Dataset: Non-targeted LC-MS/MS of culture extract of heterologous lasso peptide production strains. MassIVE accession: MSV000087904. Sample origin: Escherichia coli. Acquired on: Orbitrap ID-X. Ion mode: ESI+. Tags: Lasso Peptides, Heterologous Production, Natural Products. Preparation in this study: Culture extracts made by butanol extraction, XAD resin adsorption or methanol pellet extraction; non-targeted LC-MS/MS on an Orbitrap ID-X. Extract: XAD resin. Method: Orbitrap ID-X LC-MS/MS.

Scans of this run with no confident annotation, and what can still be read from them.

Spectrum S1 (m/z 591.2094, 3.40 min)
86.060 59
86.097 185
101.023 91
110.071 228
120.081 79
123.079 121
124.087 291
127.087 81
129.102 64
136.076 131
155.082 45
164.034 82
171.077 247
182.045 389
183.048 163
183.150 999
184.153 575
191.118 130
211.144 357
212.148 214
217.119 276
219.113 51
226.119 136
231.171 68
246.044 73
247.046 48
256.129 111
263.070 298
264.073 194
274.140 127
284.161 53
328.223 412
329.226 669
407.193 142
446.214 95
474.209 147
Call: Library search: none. Formula: undetermined. Fragments with one fitting formula: 171.077 C7H11N2O3+, 136.076 C8H10NO+, 129.102 C6H13N2O+, 127.087 C6H11N2O+, 124.087 C6H10N3+, 120.081 C8H10N+, 110.071 C5H8N3+, 101.023 C4H5O3+, 86.097 C5H12N+, 86.060 C4H8NO+.

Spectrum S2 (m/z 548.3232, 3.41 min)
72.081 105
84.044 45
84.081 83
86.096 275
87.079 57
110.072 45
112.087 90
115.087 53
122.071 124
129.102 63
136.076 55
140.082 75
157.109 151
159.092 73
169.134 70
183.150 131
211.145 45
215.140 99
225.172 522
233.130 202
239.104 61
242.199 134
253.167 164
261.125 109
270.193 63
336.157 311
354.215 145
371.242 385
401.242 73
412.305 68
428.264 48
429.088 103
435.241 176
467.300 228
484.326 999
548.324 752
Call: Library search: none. Formula: undetermined. Fragments with one fitting formula: 169.134 C9H17N2O+, 159.092 C10H11N2+, 140.082 C6H10N3O+, 136.076 C8H10NO+, 129.102 C6H13N2O+, 122.071 C6H8N3+, 115.087 C5H11N2O+, 112.087 C5H10N3+, 86.096 C5H12N+, 84.081 C5H10N+, 72.081 C4H10N+.

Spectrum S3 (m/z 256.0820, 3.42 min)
60.045 471 C2H6NO+
81.034 21
102.056 273 C4H8NO2+
109.029 24
120.066 415 C4H10NO3+
137.024 999
Call: The ion is C11H14NO6+. Likely class: Benzene and substituted derivatives. Confidence 1.00.
